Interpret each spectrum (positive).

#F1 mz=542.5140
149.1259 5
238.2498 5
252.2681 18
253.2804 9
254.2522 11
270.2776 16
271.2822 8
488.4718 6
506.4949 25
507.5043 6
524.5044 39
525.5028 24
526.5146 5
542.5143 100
The ion is C33H68NO4+. This scan alone may not settle the call. Retention 12.7 min.

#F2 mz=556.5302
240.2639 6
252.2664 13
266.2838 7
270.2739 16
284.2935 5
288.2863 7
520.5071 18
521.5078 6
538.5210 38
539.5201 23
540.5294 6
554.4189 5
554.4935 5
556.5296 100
The ion is C34H70NO4+. This scan alone may not settle the call. Retention 13.0 min.

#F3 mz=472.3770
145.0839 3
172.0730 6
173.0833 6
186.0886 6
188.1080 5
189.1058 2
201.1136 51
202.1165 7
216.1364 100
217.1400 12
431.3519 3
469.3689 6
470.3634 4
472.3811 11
C30H50NO3+; most likely C30H49NO3 as [M+H]+. No structure assigned. Estimated probability 0.70. Retention 12.7 min.
Fragment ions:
- 216.1364 C14H18NO+
- 201.1136 C13H15NO+•

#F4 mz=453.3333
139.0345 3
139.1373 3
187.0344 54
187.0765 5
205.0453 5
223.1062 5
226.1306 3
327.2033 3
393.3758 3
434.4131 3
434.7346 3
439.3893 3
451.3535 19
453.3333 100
Ion formula probably C30H45O3+. Retention 12.8 min.

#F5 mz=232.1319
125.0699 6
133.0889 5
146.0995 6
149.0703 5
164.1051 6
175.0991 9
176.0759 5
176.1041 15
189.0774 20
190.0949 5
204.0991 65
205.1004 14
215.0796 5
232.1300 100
C14H18NO2+; most likely C14H17NO2 as [M+H]+. No structure assigned. This scan alone may not settle the call. Estimated probability 0.76. Retention 13.0 min.
Fragment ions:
- 232.1300 precursor
- 204.0991 C12H14NO2+ loss of C2H4
- 189.0774 C11H11NO2+•
- 175.0991 C11H13NO+•
- 164.1051 C10H14NO+ loss of C4H4O

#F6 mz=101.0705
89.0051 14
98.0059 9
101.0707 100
Ion formula probably C4H9N2O+. This scan alone may not settle the call. Retention 12.9 min.

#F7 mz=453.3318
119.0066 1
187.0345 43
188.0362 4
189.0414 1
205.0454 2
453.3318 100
Ion formula probably C28H46NaO3+. Estimated probability 0.58. Retention 12.9 min.
Chance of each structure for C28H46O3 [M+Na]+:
- Cc1c(O)cc2c(c1C=O)OC(C)(CCCC(C)CCCC(C)CCCC(C)C)CC2 0.11
- Cc1cc(O)c(C=O)c2c1OC(C)(CCCC(C)CCCC(C)CCCC(C)C)CC2 0.10
- CC(=O)c1c(O)ccc2c1OC(C)(CCCC(C)CCCC(C)CCCC(C)C)CC2 0.06
- CC(=O)c1cc2c(cc1O)OC(C)(CCCC(C)CCCC(C)CCCC(C)C)CC2 0.04
- other 0.69
Fragment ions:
- 453.3318 precursor
- 187.0345 C9H8NaO3+

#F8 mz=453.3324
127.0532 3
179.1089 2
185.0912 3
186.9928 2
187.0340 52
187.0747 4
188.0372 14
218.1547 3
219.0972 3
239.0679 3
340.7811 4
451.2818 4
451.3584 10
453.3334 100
Ion formula probably C30H45O3+. This scan alone may not settle the call. Retention 12.8 min.

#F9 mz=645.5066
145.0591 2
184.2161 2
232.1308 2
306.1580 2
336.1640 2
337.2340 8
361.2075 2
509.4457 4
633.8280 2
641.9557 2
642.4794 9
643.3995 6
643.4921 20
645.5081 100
Ion formula probably C40H69O6+. This scan alone may not settle the call. Retention 12.6 min.

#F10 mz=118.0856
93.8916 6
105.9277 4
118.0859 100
Ion formula probably C5H12NO2+. This scan alone may not settle the call. Retention 12.5 min.

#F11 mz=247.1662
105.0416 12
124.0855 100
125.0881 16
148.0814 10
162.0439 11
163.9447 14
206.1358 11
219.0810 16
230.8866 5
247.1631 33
Ion formula probably C12H19N6+. This scan alone may not settle the call. Estimated probability 0.89. Retention 12.7 min.
Fragment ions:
- 247.1631 precursor
- 124.0855 C6H10N3+ loss of C6H9N3

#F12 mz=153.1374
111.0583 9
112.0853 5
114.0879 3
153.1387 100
Ion formula probably C9H17N2+. This scan alone may not settle the call. Retention 12.5 min.

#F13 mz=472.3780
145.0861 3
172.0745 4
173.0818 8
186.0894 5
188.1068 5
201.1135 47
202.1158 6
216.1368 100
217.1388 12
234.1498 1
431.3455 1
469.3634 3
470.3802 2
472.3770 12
Ion formula probably C30H50NO3+. Estimated probability 0.71. Retention 12.8 min.
Fragment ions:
- 472.3770 precursor
- 216.1368 C14H18NO+
- 201.1135 C13H15NO+•
- 188.1068 C12H14NO+
- 186.0894 C12H12NO+
- 172.0745 C11H10NO+

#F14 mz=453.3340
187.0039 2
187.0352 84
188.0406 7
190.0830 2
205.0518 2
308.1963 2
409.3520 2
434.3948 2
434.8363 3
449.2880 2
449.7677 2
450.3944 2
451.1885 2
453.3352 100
Ion formula probably C30H45O3+. This scan alone may not settle the call. Retention 12.8 min.

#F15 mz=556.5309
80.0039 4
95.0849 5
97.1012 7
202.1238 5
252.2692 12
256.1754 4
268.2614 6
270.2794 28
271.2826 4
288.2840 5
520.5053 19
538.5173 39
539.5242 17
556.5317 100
Candidate ion formulas, none certain: C34H70NO4+, score 0.76. The first would be C34H69NO4 as [M+H]+. Assuming C34H70NO4+: fragments: 538.5173 C34H68NO3+, 520.5053 C34H66NO2+, 270.2794 C17H36NO+, 268.2614 C17H34NO+, 97.1012 C7H13+, 95.0849 C7H11+. Precursor loses H2O to 538.5173. Retention 13.0 min.

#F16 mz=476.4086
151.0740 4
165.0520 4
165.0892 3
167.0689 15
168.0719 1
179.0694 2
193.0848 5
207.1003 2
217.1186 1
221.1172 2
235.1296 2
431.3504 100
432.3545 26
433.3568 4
Ion formula probably C30H54NO3+. This scan alone may not settle the call. Estimated probability 0.77. Retention 12.9 min.
Fragment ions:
- 431.3504 C28H47O3+ loss of C2H7N
- 193.0848 C11H13O3+
- 167.0689 C9H11O3+
- 151.0740 C9H11O2+

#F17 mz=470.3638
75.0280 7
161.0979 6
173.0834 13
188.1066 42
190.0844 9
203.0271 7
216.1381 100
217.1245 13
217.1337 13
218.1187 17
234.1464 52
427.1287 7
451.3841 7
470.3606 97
Candidate ion formulas, none certain: C27H52NO3S+, score 0.42. Retention 12.5 min.

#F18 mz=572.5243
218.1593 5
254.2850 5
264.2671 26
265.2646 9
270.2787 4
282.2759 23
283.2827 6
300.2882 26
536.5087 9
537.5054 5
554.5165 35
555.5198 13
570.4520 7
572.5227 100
The ion is C34H70NO5+. This scan alone may not settle the call. Estimated probability 0.95. Retention 12.8 min.
Fragment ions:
- 572.5227 precursor
- 300.2882 C18H38NO2+
- 282.2759 C18H36NO+
- 270.2787 C17H36NO+
- 264.2671 C18H34N+

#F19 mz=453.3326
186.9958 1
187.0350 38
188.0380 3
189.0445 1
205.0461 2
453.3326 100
Ion formula probably C28H46NaO3+. Estimated probability 0.58. Retention 12.9 min.
Chance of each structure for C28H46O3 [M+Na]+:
- Cc1c(O)cc2c(c1C=O)OC(C)(CCCC(C)CCCC(C)CCCC(C)C)CC2 0.11
- Cc1cc(O)c(C=O)c2c1OC(C)(CCCC(C)CCCC(C)CCCC(C)C)CC2 0.10
- CC(=O)c1c(O)ccc2c1OC(C)(CCCC(C)CCCC(C)CCCC(C)C)CC2 0.06
- CC(=O)c1cc2c(cc1O)OC(C)(CCCC(C)CCCC(C)CCCC(C)C)CC2 0.04
- other 0.69
Fragment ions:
- 453.3326 precursor
- 187.0350 C9H8NaO3+

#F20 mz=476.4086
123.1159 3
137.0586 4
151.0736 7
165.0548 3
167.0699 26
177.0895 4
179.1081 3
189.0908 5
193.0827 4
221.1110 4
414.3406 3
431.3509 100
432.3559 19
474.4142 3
Ion formula probably C30H54NO3+. This scan alone may not settle the call. Estimated probability 0.68. Retention 12.8 min.
Fragment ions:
- 431.3509 C28H47O3+ loss of C2H7N
- 189.0908 C12H13O2+
- 177.0895 C11H13O2+
- 167.0699 C9H11O3+
- 151.0736 C9H11O2+

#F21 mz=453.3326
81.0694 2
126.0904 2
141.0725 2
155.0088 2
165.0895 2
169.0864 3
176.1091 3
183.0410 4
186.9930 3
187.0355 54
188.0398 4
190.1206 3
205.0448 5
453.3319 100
Ion formula probably C30H45O3+. This scan alone may not settle the call. Retention 12.8 min.

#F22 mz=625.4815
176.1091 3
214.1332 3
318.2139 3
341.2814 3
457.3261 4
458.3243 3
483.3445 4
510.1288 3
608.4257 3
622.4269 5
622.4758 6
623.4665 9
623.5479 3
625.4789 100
Ion formula probably C38H66NaO5+. This ion alone may not settle the call. Retention 12.9 min.

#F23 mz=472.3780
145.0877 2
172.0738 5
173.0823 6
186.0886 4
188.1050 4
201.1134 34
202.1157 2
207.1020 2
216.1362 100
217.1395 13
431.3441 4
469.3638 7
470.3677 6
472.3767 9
C30H50NO3+; most likely C30H49NO3 as [M+H]+. No structure assigned. Estimated probability 0.71. Retention 12.8 min.
Fragment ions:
- 472.3767 precursor
- 216.1362 C14H18NO+
- 201.1134 C13H15NO+•
- 188.1050 C12H14NO+
- 172.0738 C11H10NO+

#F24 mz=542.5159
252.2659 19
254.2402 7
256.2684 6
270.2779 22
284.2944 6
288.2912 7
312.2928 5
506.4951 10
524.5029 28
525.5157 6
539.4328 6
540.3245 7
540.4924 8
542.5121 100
Tentatively the lipid Cer 33:0;O3 (C33H67NO4, [M+H]+). Retention 12.7 min.

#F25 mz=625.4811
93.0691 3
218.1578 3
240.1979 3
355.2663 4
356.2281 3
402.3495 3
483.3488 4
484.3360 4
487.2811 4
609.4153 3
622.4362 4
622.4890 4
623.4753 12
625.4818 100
Small ions: 93.0691 C7H9+. Retention 13.0 min.

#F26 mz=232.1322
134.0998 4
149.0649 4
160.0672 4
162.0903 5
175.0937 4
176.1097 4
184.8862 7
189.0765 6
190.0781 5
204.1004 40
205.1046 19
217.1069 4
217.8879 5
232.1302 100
C14H18NO2+; most likely C14H17NO2 as [M+H]+. No structure assigned. Estimated probability 0.82. Retention 13.0 min.
Fragment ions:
- 232.1302 precursor
- 204.1004 C12H14NO2+ loss of C2H4
- 189.0765 C11H11NO2+•
- 162.0903 C10H12NO+ loss of C4H6O

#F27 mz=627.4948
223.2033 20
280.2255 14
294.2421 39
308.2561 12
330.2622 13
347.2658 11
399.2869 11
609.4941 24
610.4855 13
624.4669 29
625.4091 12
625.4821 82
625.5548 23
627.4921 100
Ion formula probably C38H68NaO5+. This ion alone may not settle the call. Retention 12.6 min.

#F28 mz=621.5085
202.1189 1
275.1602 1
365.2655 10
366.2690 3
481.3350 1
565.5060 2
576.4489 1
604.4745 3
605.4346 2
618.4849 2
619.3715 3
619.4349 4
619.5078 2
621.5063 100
Ion formula probably C38H69O6+. This scan alone may not settle the call. Retention 12.7 min.

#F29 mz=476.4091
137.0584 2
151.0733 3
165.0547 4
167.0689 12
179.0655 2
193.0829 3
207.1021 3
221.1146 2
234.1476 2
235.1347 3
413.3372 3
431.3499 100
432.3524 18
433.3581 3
Ion formula probably C30H54NO3+. This scan alone may not settle the call. Estimated probability 0.69. Retention 12.9 min.
Fragment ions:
- 431.3499 C28H47O3+ loss of C2H7N
- 167.0689 C9H11O3+

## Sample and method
Organism or sample type: Mus musculus
Acquired on: maXis
Strain: C57Bl/6
Antibiotics: none
Method: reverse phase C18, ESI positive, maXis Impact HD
Extract: ethanol-water (9:1)
Treatment: normal chow diet
Genotype: wild type
Material: feces
Time: 6 months
Title: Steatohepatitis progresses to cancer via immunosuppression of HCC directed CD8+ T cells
